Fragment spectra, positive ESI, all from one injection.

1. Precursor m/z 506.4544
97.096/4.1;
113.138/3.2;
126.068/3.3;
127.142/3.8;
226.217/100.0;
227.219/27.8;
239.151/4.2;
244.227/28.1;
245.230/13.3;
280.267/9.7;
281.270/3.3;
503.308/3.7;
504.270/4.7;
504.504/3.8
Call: Likely formula C32H59NO3 ([M+H]+, ion C32H60NO3+). (p = 0.70). Elutes at 9.4 min.
Peak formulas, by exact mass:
  226.217 C14H28NO+
  244.227 C14H30NO2+

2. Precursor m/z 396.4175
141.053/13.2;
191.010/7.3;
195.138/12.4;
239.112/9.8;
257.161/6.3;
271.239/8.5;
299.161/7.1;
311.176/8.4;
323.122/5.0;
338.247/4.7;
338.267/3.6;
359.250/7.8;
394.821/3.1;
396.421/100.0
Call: Best ion formula, uncertain: C26H54NO+. A better scan would help confirm this. Elutes at 9.5 min.

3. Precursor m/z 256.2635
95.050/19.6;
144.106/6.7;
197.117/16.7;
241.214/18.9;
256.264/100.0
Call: Best ion formula, uncertain: C16H34NO+. A better scan would help confirm this. Elutes at 9.5 min.

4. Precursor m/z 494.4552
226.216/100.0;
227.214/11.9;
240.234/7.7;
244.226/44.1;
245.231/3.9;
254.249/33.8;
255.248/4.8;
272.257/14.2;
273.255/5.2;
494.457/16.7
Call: A weak lead: Cer 31:2;O2, C31H59NO3, [M+H]+. (p = 0.64). Elutes at 9.5 min.
Peak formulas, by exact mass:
  226.216 C14H28NO+
  244.226 C14H30NO2+
  254.249 C16H32NO+
  272.257 C16H34NO2+
  494.457 C31H60NO3+ (precursor)

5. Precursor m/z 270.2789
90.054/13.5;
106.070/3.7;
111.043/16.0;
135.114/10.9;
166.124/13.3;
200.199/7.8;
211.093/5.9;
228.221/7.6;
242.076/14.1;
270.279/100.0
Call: Best ion formula, uncertain: C17H36NO+. Possibly formed in the source. Elutes at 9.5 min.

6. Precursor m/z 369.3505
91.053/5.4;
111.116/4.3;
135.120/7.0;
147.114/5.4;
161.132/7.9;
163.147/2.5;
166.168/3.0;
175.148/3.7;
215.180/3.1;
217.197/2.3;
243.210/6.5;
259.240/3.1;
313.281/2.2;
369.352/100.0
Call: Composition C27H45+; not identified further. Elutes at 9.6 min.

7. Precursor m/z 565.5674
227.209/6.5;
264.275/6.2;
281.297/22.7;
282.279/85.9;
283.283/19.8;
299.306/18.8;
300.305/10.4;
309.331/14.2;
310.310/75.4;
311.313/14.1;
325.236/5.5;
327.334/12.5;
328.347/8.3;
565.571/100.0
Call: Tentative formulas, best first: C36H73N2O2+ 0.27. Elutes at 9.7 min.

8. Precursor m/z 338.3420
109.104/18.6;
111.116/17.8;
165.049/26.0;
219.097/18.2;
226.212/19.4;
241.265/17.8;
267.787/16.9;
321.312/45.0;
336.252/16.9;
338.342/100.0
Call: Composition C22H44NO+; not identified further. Elutes at 9.7 min.

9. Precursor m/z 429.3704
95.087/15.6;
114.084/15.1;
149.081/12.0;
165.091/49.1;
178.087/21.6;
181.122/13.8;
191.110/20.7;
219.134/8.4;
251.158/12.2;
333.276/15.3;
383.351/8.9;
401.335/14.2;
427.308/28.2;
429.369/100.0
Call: Composition C29H49O2+; not identified further. A better scan would help confirm this. Elutes at 9.7 min.

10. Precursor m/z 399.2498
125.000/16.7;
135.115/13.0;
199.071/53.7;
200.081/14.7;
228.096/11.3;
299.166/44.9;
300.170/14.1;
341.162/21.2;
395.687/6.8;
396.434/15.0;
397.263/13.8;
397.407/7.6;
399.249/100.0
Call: [M+H]+ of C18H39O7P; a weak lead is Tri(butoxyethyl)phosphate, CCCCOC(C)OP(=O)(OC(C)OCCCC)OC(C)OCCCC or something close to it. Elutes at 9.8 min.

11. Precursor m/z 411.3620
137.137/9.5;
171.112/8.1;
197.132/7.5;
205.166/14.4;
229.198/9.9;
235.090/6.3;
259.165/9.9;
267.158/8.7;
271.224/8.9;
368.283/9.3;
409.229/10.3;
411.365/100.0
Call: Best ion formula, uncertain: C29H47O+. A better scan would help confirm this. Elutes at 9.8 min.

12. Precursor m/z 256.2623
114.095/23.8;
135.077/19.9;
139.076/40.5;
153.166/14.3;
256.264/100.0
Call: Best ion formula, uncertain: C16H34NO+. A better scan would help confirm this. Elutes at 9.8 min.

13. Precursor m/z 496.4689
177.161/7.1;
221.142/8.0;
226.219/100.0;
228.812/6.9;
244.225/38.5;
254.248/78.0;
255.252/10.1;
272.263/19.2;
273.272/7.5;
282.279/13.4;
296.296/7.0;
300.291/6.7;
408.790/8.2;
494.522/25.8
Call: Best ion formula, uncertain: C31H62NO3+. A better scan would help confirm this. Much of the strong signal is not assigned to this ion. Elutes at 9.9 min.

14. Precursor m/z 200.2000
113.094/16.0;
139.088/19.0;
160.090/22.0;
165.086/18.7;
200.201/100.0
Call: Best ion formula, uncertain: C12H26NO+. Elutes at 9.9 min.

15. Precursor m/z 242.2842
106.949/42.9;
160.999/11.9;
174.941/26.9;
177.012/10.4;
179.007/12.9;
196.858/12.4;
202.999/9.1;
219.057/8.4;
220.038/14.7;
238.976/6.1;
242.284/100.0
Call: Best ion formula, uncertain: C16H36N+. Elutes at 9.9 min.

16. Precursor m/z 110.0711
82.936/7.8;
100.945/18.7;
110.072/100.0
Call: Best ion formula, uncertain: C5H8N3+. Elutes at 9.9 min.

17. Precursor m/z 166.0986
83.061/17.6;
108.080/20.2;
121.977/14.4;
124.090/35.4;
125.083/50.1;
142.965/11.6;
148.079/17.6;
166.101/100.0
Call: Best ion formula, uncertain: C8H12N3O+. A better scan would help confirm this. (p = 0.59). Elutes at 9.9 min.
Peak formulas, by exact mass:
  83.061 C4H7N2+ (loss of C4H5NO)
  108.080 C7H10N+ (loss of CH2N2O)

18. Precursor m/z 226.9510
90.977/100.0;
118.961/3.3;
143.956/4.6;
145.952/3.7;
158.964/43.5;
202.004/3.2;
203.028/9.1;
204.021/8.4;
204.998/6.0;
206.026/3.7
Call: Reads as inorganic or metal-containing ion. (p = 0.80). Elutes at 9.9 min.

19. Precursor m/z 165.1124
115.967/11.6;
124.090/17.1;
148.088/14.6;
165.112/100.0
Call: Best ion formula, uncertain: C8H13N4+. Elutes at 10.0 min.

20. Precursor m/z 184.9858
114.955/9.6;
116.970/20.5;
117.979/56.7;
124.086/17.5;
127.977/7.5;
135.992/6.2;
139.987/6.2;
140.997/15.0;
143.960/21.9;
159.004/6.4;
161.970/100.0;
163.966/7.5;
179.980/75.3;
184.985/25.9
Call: Reads as inorganic or metal-containing ion. (p = 0.80). Elutes at 10.0 min.

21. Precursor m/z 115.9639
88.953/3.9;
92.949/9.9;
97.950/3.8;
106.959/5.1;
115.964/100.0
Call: Reads as inorganic or metal-containing ion. A better scan would help confirm this. (p = 0.76). Elutes at 10.0 min.

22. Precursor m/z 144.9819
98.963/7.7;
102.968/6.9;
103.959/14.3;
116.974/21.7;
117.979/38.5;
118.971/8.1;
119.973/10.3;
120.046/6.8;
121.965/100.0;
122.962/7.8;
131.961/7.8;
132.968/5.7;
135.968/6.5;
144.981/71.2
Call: Reads as inorganic or metal-containing ion. (p = 0.80). Elutes at 10.0 min.

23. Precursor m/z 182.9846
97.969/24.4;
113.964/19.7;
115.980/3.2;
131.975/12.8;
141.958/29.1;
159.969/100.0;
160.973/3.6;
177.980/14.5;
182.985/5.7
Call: Reads as inorganic or metal-containing ion. (p = 0.80). Elutes at 10.0 min.

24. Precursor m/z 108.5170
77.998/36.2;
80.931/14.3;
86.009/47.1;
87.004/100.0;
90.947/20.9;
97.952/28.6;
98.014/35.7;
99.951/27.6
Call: Reads as inorganic or metal-containing ion. A better scan would help confirm this. (p = 0.78). Elutes at 10.0 min.

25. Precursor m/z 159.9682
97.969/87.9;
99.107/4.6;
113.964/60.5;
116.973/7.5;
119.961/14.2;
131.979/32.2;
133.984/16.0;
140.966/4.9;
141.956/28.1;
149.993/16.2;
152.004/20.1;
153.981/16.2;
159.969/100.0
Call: Reads as inorganic or metal-containing ion. (p = 0.80). Elutes at 10.0 min.

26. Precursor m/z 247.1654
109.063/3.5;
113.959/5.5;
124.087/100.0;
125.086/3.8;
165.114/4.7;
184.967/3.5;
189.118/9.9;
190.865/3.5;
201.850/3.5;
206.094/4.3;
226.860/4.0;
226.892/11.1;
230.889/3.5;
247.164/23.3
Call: Best ion formula, uncertain: C11H23N2O4+. Much of the strong signal is not assigned to this ion. Elutes at 10.0 min.

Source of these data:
Organism or sample type: Homo sapiens
Mass spectrometer: maXis
Preparation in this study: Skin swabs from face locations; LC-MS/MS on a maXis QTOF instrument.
Sample metadata: material: facial skin swab; treatment: Colgate facial cleanser; time: day 14, 24 hours after use
Project: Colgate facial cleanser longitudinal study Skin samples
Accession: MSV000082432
